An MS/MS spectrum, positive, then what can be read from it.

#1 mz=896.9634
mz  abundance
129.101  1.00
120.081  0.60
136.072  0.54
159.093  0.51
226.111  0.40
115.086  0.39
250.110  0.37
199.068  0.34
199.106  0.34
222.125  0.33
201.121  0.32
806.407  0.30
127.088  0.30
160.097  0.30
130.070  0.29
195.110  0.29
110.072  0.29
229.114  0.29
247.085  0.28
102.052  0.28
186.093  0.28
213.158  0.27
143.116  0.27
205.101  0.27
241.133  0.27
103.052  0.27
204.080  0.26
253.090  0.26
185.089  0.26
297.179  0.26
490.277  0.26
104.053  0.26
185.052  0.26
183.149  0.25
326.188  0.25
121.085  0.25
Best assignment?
Low-mass fragments fit 120.081 C8H10N+, 115.086 C5H11N2O+. It comes off at 7.2 min.

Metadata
Organism or sample type: Mus musculus
MS platform: maXis
Preparation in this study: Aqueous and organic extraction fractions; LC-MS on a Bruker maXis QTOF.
Sample metadata: extract: aqueous
Study: Mouse dataset
